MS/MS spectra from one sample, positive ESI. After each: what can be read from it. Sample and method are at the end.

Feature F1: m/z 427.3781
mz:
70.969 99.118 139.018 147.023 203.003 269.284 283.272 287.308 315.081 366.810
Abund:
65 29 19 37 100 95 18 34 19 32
Best ion formula, uncertain: C26H51O4+. It comes off at 12.7 min.

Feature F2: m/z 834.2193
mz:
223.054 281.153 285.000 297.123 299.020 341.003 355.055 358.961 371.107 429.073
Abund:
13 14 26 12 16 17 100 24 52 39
Reads as siloxane background ion. A better scan would help confirm this. It comes off at 12.7 min.

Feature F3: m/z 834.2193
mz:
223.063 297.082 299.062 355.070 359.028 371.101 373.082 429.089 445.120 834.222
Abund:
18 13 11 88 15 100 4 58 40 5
Reads as siloxane background ion. It comes off at 12.7 min.

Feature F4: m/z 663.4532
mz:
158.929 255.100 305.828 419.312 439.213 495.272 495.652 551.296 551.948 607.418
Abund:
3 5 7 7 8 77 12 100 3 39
The ion is C42H64O4P+. A better scan would help confirm this. Some main peaks are unassigned, so the spectrum may be mixed. It comes off at 12.7 min.

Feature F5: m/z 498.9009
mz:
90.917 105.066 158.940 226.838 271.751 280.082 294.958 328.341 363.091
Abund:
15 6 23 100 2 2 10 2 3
Reads as inorganic or metal-containing ion. It comes off at 12.8 min.

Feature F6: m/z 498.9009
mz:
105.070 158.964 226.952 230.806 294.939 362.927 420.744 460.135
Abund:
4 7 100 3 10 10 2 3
Reads as inorganic or metal-containing ion. It comes off at 12.8 min.

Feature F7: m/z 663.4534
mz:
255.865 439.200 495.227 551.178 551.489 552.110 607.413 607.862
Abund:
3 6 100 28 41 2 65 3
The ion is C42H64O4P+. A better scan would help confirm this. Some main peaks are unassigned, so the spectrum may be mixed. It comes off at 12.8 min.

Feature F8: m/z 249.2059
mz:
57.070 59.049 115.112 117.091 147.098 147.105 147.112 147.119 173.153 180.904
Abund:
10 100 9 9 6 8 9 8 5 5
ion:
[C4H9+] [C3H7O+] [C7H15O+] [C6H13O2+] - - - - [C10H21O2+] -
Best ion formula, uncertain: C13H29O4+. This spectrum alone may not be enough to confirm it. It comes off at 12.8 min.

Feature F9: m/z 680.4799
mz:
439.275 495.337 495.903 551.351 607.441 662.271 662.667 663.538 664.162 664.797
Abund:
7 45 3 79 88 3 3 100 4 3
Best ion formula, uncertain: C42H67NO4P+. Another ion of the same compound would help confirm this. It comes off at 12.8 min.

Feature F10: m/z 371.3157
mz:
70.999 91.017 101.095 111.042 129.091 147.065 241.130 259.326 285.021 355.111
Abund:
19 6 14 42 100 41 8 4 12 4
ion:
- - [C6H13O+] - [C7H13O2+] [C6H11O4+] - - - -
Best ion formula, uncertain: C22H43O4+. It comes off at 12.9 min.

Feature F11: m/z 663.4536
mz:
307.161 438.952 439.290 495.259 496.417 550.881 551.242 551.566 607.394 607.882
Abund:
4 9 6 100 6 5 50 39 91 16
The ion is C42H64O4P+. A better scan would help confirm this. Some main peaks are unassigned, so the spectrum may be mixed. It comes off at 12.9 min.

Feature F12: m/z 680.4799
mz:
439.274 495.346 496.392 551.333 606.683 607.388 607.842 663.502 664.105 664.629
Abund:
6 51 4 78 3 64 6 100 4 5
Best ion formula, uncertain: C42H67NO4P+. Another ion of the same compound would help confirm this. It comes off at 12.9 min.

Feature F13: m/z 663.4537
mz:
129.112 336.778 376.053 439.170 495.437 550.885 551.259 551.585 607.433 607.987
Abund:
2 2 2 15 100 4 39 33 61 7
The ion is C42H64O4P+. A better scan would help confirm this. It comes off at 12.9 min.

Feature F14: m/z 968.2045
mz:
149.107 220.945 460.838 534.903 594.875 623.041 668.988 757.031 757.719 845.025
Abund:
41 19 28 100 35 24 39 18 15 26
Reads as siloxane background ion. A better scan would help confirm this. It comes off at 12.9 min.

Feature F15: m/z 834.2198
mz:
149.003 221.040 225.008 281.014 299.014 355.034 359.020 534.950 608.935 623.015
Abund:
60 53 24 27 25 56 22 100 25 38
Reads as siloxane background ion. A better scan would help confirm this. It comes off at 12.9 min.

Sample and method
Organism: Komagataella phaffii
Instrument: Orbitrap ID-X
Method: reverse phase, positive mode, MSn (MS3) on Orbitrap ID-X
Material: yeast cells
Project: Komagataella phaffii lipids RP IDX
Keywords: yeast, RP, lipids
